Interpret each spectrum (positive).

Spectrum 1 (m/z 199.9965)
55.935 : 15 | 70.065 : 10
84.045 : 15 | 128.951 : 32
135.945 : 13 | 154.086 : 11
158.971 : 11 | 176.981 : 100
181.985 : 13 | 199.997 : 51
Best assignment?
Probably not a sample metabolite as such: iron adduct ion, FeC2H9N4O2Na+. (p = 0.93). Retention 80 s.

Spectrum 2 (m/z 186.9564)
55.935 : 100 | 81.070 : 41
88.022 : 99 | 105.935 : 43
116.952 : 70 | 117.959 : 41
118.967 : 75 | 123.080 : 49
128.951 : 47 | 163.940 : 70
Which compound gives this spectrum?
Likely inorganic or metal-containing ion. (p = 0.80). Retention 82 s.

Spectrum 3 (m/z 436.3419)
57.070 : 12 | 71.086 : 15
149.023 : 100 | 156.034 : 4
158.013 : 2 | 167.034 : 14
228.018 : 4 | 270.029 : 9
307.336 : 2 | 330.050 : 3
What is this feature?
Fragments: 149.023 C8H5O3+, 71.086 C5H11+. C26H46NO4+; most likely C26H42O4 as [M+NH4]+. No structure assigned. Likely class: Benzene and substituted derivatives. (p = 0.91). Retention 86 s.
Possible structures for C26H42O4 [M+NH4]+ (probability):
Dinonyl phthalate, CCCCCCCCCOC(=O)c1ccccc1C(=O)OCCCCCCCCC (0.11)
Octyl decyl phthalate, CCCCCCCCCCOC(=O)c1ccccc1C(=O)OCCCCCCCC (0.05)
1-O-heptyl 2-O-undecyl benzene-1,2-dicarboxylate, CCCCCCCCCCCOC(=O)c1ccccc1C(=O)OCCCCCCC (0.04)
bis(2-ethylheptyl) benzene-1,2-dicarboxylate, CCCCCC(CC)COC(=O)c1ccccc1C(=O)OCC(CC)CCCCC (0.03)
something else (0.77)

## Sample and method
MS platform: Q Exactive
Sample: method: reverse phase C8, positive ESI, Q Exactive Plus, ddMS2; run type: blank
Dataset: Mice GIMap Large-Intestine Positive
MassIVE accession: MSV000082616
